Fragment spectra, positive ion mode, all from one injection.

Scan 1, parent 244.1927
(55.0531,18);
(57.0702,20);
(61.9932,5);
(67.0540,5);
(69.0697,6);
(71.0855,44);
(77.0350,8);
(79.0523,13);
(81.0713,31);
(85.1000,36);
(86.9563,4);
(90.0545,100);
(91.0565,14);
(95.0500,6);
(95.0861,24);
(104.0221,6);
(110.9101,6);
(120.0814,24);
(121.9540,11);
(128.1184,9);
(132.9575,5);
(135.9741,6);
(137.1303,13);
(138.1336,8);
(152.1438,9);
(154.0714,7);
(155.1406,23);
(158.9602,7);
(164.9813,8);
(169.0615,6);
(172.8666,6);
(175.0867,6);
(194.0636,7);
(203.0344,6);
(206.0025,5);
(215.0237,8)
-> Tentatively N-Undecanoylglycine, CCCCCCCCCCC(=O)NCC(=O)O or a related isomer (C13H25NO3, [M+H]+). Estimated probability 0.54. It comes off at 6.6 min.
Fragment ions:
  m/z 55.0531 C4H7+
  m/z 57.0702 C4H9+
  m/z 67.0540 C5H7+
  m/z 69.0697 C5H9+
  m/z 71.0855 C5H11+
  m/z 85.1000 C6H13+
  m/z 90.0545 C3H8NO2+
  m/z 95.0861 C7H11+
  m/z 120.0814 C8H10N+
  m/z 152.1438 C10H18N+ loss of C3H8O3

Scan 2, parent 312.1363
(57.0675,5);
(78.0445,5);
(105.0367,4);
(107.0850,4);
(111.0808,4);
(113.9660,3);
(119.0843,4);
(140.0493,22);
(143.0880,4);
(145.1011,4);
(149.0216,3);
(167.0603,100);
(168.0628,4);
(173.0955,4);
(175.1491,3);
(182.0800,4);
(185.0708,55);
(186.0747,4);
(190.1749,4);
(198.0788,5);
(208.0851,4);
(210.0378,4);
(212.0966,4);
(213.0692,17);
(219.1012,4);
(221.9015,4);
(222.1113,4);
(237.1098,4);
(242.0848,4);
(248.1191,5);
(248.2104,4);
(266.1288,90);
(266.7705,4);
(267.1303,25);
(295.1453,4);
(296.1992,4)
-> Tentatively CC(C)C(NC(=O)c1cc2c(cn1)[nH]c1ccccc12)C(=O)O (C17H17N3O3, [M+H]+). Estimated probability 0.54. It comes off at 6.7 min.
Ranked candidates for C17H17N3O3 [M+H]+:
  54% CC(C)C(NC(=O)c1cc2c(cn1)[nH]c1ccccc12)C(=O)O
  5% CC(C)C(NC(=O)c1nccc2c1[nH]c1ccccc12)C(=O)O (in silico)
  41% something else
Fragment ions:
  m/z 140.0493 C10H6N+
  m/z 167.0603 C11H7N2+
  m/z 182.0800 C9H12NO3+
  m/z 185.0708 C11H9N2O+
  m/z 248.1191 C16H14N3+ loss of CH2O2 + H2O
  m/z 266.1288 C16H16N3O+ loss of CH2O2

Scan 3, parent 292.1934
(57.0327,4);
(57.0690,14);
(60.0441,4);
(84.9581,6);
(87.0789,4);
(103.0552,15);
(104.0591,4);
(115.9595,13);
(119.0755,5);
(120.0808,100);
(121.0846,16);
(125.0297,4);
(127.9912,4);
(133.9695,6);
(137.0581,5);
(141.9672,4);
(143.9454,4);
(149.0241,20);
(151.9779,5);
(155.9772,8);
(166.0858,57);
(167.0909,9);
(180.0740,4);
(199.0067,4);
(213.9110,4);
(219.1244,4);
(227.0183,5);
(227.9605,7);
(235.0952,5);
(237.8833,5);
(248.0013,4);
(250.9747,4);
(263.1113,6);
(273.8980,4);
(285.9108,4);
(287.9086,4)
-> Likely Phe-C8:0, CCCCCCCC(=O)NC(Cc1ccccc1)C(=O)O or a close isomer (C17H25NO3, [M+H]+). Estimated probability 0.75. It comes off at 6.7 min.
Ranked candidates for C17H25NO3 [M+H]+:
  41% Phe-C8:0, CCCCCCCC(=O)NC(Cc1ccccc1)C(=O)O
  3% 2-[(3-ethyl-4-methylpentanoyl)amino]-3-phenylpropanoic acid, CCC(CC(=O)NC(Cc1ccccc1)C(=O)O)C(C)C
  56% something else
Fragment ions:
  m/z 57.0690 C4H9+
  m/z 60.0441 C2H6NO+
  m/z 120.0808 C8H10N+
  m/z 166.0858 C9H12NO2+

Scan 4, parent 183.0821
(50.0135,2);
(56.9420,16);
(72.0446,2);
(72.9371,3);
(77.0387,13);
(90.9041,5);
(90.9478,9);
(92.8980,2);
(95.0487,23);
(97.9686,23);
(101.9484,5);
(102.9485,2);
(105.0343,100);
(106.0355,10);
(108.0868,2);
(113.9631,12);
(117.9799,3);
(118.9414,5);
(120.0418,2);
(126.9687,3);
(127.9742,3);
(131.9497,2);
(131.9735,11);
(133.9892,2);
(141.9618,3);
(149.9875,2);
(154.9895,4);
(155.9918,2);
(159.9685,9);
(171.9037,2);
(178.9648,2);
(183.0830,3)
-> Tentatively Benzophenone, O=C(c1ccccc1)c1ccccc1 (C13H10O, [M+H]+). A better scan would help confirm this. Estimated probability 0.53. It comes off at 6.8 min.
Ranked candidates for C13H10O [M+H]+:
  53% Benzophenone, O=C(c1ccccc1)c1ccccc1
  3% cyclohexa-1,3,4-trien-1-yl(phenyl)methanone, O=C(C1=CC=C=CC1)c1ccccc1
  44% something else
Fragment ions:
  m/z 77.0387 C6H5+
  m/z 95.0487 C6H7O+ loss of C7H4
  m/z 105.0343 C7H5O+ loss of C6H6

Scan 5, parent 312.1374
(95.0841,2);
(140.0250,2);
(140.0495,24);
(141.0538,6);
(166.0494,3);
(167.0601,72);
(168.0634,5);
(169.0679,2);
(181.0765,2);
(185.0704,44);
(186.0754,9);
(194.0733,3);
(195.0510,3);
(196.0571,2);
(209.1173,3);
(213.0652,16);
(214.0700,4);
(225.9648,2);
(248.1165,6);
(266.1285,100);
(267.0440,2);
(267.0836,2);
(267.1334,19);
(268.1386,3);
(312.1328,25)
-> Tentatively CC(C)C(NC(=O)c1cc2c(cn1)[nH]c1ccccc12)C(=O)O (C17H17N3O3, [M+H]+). Estimated probability 0.56. It comes off at 6.8 min.
Ranked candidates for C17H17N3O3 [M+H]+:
  56% CC(C)C(NC(=O)c1cc2c(cn1)[nH]c1ccccc12)C(=O)O
  5% CC(C)C(NC(=O)c1nccc2c1[nH]c1ccccc12)C(=O)O (in silico)
  39% something else
Fragment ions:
  m/z 140.0495 C10H6N+
  m/z 167.0601 C11H7N2+
  m/z 185.0704 C11H9N2O+
  m/z 213.0652 C12H9N2O2+ loss of C5H9NO
  m/z 248.1165 C16H14N3+ loss of CH2O2 + H2O
  m/z 266.1285 C16H16N3O+ loss of CH2O2
  m/z 312.1328 C17H18N3O3+ precursor

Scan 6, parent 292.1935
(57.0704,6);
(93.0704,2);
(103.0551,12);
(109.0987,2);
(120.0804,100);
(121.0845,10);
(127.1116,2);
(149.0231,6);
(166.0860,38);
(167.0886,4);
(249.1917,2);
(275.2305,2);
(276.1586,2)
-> Tentatively Phe-C8:0, CCCCCCCC(=O)NC(Cc1ccccc1)C(=O)O (C17H25NO3, [M+H]+). Estimated probability 0.59. It comes off at 6.8 min.
Ranked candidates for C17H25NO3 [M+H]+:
  59% Phe-C8:0, CCCCCCCC(=O)NC(Cc1ccccc1)C(=O)O
  41% something else
Fragment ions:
  m/z 57.0704 C4H9+
  m/z 120.0804 C8H10N+
  m/z 149.0231 C8H5O3+
  m/z 166.0860 C9H12NO2+

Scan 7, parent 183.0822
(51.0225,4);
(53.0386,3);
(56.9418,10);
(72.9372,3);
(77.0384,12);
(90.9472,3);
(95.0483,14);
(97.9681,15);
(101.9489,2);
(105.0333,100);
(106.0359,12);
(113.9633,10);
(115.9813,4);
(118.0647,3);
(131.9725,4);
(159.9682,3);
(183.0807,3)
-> Likely Benzophenone, O=C(c1ccccc1)c1ccccc1 (C13H10O, [M+H]+). Likely class: Benzene and substituted derivatives. Estimated probability 0.88. It comes off at 6.8 min.
Ranked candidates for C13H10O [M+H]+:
  88% Benzophenone, O=C(c1ccccc1)c1ccccc1
  12% something else
Fragment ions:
  m/z 77.0384 C6H5+ phenyl
  m/z 95.0483 C6H7O+ loss of C7H4
  m/z 105.0333 C7H5O+ benzoyl
  m/z 183.0807 C13H11O+ precursor

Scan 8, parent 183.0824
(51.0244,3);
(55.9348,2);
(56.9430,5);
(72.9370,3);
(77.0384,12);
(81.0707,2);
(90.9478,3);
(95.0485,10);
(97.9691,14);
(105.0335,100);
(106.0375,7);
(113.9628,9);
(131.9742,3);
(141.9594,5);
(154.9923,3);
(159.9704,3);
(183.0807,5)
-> Likely Benzophenone, O=C(c1ccccc1)c1ccccc1 (C13H10O, [M+H]+). Estimated probability 0.89. It comes off at 7.0 min.
Ranked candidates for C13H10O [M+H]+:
  89% Benzophenone, O=C(c1ccccc1)c1ccccc1
  11% something else
Fragment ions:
  m/z 77.0384 C6H5+ phenyl
  m/z 95.0485 C6H7O+ loss of C7H4
  m/z 105.0335 C7H5O+ benzoyl
  m/z 183.0807 C13H11O+ precursor

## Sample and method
MS platform: Xevo G2 Q-Tof
Study design: Saprobic Stachybotrys fungi isolated from semi-arid regions of Brazil were cultured with different additives, likely to induce spirolactam/spirolactone metabolites. Each treatment has a matching blank (medium) sample.
Run type: medium control
Treatment: alanine
Title: Stachybotrys at
